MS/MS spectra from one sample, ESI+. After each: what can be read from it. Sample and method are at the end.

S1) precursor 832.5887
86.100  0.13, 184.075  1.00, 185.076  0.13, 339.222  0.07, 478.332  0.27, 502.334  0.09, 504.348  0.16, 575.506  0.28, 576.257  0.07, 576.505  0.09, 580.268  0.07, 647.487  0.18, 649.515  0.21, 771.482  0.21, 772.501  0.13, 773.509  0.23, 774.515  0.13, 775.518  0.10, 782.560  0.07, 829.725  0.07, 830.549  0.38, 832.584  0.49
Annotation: Tentative composition C46H84NNaO8P+. Likely class: Glycerophospholipids. (p = 0.76). Retention time: 449 s.
Peaks: 832.584 = C46H84NNaO8P+ (precursor) | 773.509 = C43H75NaO8P+ (loss of C3H9N) | 575.506 = C37H67O4+

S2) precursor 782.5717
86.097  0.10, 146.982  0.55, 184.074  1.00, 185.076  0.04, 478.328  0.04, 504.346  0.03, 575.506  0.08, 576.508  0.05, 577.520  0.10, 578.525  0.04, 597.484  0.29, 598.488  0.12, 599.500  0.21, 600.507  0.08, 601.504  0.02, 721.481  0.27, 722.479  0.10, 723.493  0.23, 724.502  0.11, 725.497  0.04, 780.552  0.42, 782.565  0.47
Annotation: Tentative composition C42H82NNaO8P+. Likely class: Glycerophospholipids. (p = 0.86). Retention time: 459 s.
Peaks: 782.565 = C42H82NNaO8P+ (precursor) | 723.493 = C39H73NaO8P+ (loss of C3H9N) | 599.500 = C37H68NaO4+ (loss of C5H14NO4P) | 575.506 = C37H67O4+ | 146.982 = C2H5NaO4P+ | 86.097 = C5H12N+

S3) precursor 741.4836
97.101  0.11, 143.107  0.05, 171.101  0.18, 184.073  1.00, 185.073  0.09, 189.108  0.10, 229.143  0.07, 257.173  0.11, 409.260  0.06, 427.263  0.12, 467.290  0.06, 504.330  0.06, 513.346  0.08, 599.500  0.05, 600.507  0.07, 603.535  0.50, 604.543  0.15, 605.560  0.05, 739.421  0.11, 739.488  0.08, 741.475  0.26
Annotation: Low-mass fragments fit 143.107 C8H15O2+, 97.101 C7H13+. Retention time: 463 s.

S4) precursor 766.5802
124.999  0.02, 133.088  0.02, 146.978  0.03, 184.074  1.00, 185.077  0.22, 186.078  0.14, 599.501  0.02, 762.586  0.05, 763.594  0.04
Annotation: Composition C44H81NO7P+; not identified further. Likely class: Glycerophospholipids. This scan alone may not settle the call. (p = 0.96). Retention time: 463 s.

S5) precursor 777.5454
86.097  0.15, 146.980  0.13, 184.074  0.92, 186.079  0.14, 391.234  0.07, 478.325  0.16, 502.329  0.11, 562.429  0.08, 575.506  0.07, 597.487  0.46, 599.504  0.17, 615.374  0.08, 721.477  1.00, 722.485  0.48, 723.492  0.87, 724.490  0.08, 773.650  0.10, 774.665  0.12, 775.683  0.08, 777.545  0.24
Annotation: Losses from the precursor: C4H8 to 721.477. Low-mass fragments fit 86.097 C5H12N+. Retention time: 465 s.

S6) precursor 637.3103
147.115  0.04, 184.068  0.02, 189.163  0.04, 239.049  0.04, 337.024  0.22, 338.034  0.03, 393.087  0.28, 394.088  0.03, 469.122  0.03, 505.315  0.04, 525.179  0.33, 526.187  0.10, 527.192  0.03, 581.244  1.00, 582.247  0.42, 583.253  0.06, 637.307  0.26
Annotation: Tentative composition C33H51O8P2+. (p = 0.58). Retention time: 496 s.
Peaks: 637.307 = C33H51O8P2+ (precursor) | 581.244 = C29H43O8P2+ (loss of C4H8) | 526.187 = C25H36O8P2+• | 525.179 = C25H35O8P2+ (loss of C8H16) | 393.087 = C15H23O8P2+ | 337.024 = C11H15O8P2+
Candidates for C33H50O8P2 [M+H]+, with the chance of each: CC(C)(C)c1ccc(OP2(=O)OCC3(CO2)COP(=O)(Oc2ccc(C(C)(C)C)cc2C(C)(C)C)OC3)c(C(C)(C)C)c1 47% | not listed 53%

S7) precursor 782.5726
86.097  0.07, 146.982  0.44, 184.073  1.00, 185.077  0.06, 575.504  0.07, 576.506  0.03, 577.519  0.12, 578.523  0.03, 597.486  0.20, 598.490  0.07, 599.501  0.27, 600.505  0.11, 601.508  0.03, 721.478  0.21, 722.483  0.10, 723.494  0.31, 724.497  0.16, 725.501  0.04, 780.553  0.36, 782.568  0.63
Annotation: Tentative composition C42H82NNaO8P+. Likely class: Glycerophospholipids. (p = 0.86). Retention time: 502 s.
Peaks: 782.568 = C42H82NNaO8P+ (precursor) | 723.494 = C39H73NaO8P+ (loss of C3H9N) | 599.501 = C37H68NaO4+ (loss of C5H14NO4P) | 146.982 = C2H5NaO4P+ | 86.097 = C5H12N+

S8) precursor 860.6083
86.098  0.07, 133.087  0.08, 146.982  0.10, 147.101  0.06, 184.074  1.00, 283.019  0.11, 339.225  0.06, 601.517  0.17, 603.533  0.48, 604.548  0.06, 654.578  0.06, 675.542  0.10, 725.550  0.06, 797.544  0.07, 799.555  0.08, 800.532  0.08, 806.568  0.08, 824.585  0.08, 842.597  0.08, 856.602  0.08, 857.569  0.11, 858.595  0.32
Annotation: [M+H]+ of C46H86NO11P; a weak lead is CCCCCCCCCCCCCCCCCC(=O)OCC(COP(=O)([O-])OCC[N+](C)(C)C)OC(=O)CCCCCCC1C(O)CC(=O)C1C=CC(O)CCCCC or something close to it. Retention time: 508 s.

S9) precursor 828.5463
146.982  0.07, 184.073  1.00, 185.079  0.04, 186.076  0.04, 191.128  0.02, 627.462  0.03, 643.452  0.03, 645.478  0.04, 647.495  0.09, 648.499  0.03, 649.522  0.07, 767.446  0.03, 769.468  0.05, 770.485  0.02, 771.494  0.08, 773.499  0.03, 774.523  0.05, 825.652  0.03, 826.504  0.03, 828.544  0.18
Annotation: Tentative composition C44H79NO11P+. (p = 0.59). Retention time: 512 s.
Peaks: 828.544 = C44H79NO11P+ (precursor) | 769.468 = C41H70O11P+ (loss of C3H9N) | 649.522 = C43H69O4+ (loss of CH10NO7P)
Candidates for C44H78NO11P [M+H]+, with the chance of each: CCCCCC=CCC1C(=CC2OC2CCCC(=O)OC(COC(=O)CCCCCCCCCCCCCCC)COP(=O)([O-])OCC[N+](C)(C)C)C(=O)CC1O 41% | not listed 59%

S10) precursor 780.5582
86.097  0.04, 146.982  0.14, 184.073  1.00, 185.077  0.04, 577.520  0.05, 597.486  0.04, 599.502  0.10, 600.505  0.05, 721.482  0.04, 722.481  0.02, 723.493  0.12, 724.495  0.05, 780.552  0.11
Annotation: Tentative composition C42H80NNaO8P+. Likely class: Glycerophospholipids. (p = 0.62). Retention time: 520 s.
Peaks: 780.552 = C42H80NNaO8P+ (precursor) | 723.493 = C39H73NaO8P+ (loss of C3H7N) | 721.482 = C39H71NaO8P+ (loss of C3H9N) | 577.520 = C37H69O4+ | 146.982 = C2H5NaO4P+

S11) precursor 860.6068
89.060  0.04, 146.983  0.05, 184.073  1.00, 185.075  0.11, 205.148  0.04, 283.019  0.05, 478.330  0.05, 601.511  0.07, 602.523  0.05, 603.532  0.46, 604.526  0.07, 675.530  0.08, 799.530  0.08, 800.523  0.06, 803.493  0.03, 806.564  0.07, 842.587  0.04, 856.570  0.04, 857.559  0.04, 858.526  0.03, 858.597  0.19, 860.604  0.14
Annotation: [M+H]+ of C46H86NO11P; a weak lead is CCCCCCCCCCCCCCCCCC(=O)OCC(COP(=O)([O-])OCC[N+](C)(C)C)OC(=O)CCCC=CCC1C(O)CC(O)C1C=CC(O)CCCCC or something close to it. (p = 0.50). Retention time: 527 s.
Peaks: 478.330 = C24H49NO6P+

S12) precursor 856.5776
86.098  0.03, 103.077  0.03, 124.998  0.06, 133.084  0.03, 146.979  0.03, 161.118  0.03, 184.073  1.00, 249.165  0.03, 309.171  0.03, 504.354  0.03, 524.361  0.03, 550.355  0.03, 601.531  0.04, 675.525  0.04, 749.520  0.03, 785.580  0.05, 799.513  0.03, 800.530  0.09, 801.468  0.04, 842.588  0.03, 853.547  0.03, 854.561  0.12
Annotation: Tentative composition C46H83NO11P+. (p = 0.64). Retention time: 527 s.

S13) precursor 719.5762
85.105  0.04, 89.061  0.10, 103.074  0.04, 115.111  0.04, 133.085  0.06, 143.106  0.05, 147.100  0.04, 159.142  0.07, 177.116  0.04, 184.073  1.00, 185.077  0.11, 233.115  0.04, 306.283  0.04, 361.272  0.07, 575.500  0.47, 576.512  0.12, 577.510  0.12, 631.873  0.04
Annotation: Likely formula C39H79N2O7P ([M+H]+, ion C39H80N2O7P+). (p = 0.76). Retention time: 527 s.
Peaks: 576.512 = C33H71NO4P+ (loss of C6H9NO3)

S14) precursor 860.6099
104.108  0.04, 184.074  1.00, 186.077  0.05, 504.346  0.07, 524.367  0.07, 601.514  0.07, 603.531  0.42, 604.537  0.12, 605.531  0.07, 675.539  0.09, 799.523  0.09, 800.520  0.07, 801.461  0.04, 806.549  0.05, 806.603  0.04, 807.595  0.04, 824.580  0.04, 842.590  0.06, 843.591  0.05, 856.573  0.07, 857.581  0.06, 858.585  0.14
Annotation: Likely formula C46H86NO11P ([M+H]+, ion C46H87NO11P+). This scan alone may not settle the call. (p = 0.71). Retention time: 528 s.
Peaks: 842.590 = C46H85NO10P+ (loss of H2O) | 824.580 = C46H83NO9P+ (loss of 2 H2O) | 504.346 = C26H51NO6P+

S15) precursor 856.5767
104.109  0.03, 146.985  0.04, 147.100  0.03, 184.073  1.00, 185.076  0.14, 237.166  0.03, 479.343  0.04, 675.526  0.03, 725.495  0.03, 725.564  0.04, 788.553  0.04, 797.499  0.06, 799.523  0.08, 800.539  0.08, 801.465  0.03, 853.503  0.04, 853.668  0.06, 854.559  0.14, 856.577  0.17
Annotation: Tentative composition C46H83NO11P+. (p = 0.64). Retention time: 531 s.
Peaks: 856.577 = C46H83NO11P+ (precursor) | 797.499 = C43H74O11P+ (loss of C3H9N)

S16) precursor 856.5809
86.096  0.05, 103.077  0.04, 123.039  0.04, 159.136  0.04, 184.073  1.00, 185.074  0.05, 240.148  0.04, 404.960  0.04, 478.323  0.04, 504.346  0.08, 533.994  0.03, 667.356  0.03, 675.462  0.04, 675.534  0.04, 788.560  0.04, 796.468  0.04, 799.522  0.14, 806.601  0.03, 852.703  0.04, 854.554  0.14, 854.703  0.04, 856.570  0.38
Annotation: Tentative composition C46H83NO11P+. (p = 0.64). Retention time: 536 s.
Peaks: 856.570 = C46H83NO11P+ (precursor) | 504.346 = C26H51NO6P+ | 86.096 = C5H12N+

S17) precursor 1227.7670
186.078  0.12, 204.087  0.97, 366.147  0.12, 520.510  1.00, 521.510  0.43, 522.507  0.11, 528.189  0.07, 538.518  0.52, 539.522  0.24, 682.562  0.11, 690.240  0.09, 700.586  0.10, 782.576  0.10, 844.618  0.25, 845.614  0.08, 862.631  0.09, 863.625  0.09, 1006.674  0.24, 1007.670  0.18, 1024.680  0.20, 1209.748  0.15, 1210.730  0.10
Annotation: Composition C60H111N2O23+; not identified further. Much of the strong signal is not assigned to this ion. Retention time: 537 s.

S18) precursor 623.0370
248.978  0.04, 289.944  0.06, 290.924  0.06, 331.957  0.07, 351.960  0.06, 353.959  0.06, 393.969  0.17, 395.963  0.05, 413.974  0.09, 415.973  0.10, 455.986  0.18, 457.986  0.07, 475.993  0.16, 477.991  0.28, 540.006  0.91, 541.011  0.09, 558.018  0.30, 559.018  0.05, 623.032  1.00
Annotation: Likely inorganic or metal-containing ion. This scan alone may not settle the call. (p = 0.78). Retention time: 546 s.

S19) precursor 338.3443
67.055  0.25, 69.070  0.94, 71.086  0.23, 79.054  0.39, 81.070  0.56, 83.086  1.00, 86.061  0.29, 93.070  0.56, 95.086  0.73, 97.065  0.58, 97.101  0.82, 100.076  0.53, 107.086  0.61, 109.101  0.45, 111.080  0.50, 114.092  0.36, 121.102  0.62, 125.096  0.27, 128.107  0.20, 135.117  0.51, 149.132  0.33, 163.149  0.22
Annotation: Likely formula C22H43NO ([M+H]+, ion C22H44NO+). Likely class: Fatty Acyls. (p = 0.94). Retention time: 553 s.
Peaks: 163.149 = C12H19+ (loss of C10H25NO) | 149.132 = C11H17+ (loss of C11H27NO) | 135.117 = C10H15+ | 128.107 = C7H14NO+ | 125.096 = C8H13O+ | 121.102 = C9H13+ | 114.092 = C6H12NO+ | 111.080 = C7H11O+ | 109.101 = C8H13+ | 107.086 = C8H11+ | 100.076 = C5H10NO+ | 97.101 = C7H13+ | 97.065 = C6H9O+ | 95.086 = C7H11+ | 93.070 = C7H9+ | 86.061 = C4H8NO+ | 83.086 = C6H11+ | 81.070 = C6H9+ | 79.054 = C6H7+ | 71.086 = C5H11+ | 69.070 = C5H9+ | 67.055 = C5H7+

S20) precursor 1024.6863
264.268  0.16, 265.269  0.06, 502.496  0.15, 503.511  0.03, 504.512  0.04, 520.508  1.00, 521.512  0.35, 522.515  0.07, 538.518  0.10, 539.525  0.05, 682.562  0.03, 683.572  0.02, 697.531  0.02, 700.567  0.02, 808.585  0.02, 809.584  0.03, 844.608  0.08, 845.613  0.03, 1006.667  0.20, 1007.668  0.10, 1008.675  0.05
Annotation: Composition C52H98NO18+; not identified further. This scan alone may not settle the call. Much of the strong signal is not assigned to this ion. Retention time: 553 s.

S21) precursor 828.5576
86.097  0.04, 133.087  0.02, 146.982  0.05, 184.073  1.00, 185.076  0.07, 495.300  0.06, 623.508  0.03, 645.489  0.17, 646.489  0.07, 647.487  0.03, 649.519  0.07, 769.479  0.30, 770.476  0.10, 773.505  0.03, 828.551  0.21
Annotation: Tentative composition C46H80NNaO8P+. Likely class: Glycerophospholipids. (p = 0.89). Retention time: 555 s.
Peaks: 828.551 = C46H80NNaO8P+ (precursor) | 770.476 = C42H70NNaO8P+ (loss of C4H10) | 769.479 = C43H71NaO8P+ (loss of C3H9N) | 495.300 = C29H45NaO3P+ | 146.982 = C2H5NaO4P+

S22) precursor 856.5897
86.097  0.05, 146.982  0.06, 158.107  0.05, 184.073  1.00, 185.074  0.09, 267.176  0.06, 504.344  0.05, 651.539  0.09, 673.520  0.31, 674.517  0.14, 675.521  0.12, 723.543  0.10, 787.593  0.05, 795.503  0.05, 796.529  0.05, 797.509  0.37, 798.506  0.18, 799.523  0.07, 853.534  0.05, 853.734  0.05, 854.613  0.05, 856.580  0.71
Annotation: Composition C48H84NNaO8P+; not identified further. Likely class: Glycerophospholipids. This scan alone may not settle the call. (p = 0.94). Retention time: 566 s.
Peaks: 856.580 = C48H84NNaO8P+ (precursor) | 799.523 = C45H77NaO8P+ (loss of C3H7N) | 798.506 = C44H74NNaO8P+ (loss of C4H10) | 797.509 = C45H75NaO8P+ (loss of C3H9N) | 796.529 = C45H76NNaO7P+ (loss of C3H8O) | 267.176 = C19H23O+ | 146.982 = C2H5NaO4P+ | 86.097 = C5H12N+

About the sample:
Organism: Homo sapiens
Acquired on: maXis
Sample: material: blood serum; clinical group: inflammatory bowel disease
Title: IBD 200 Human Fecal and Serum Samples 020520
Tags: human, fecal, IBD
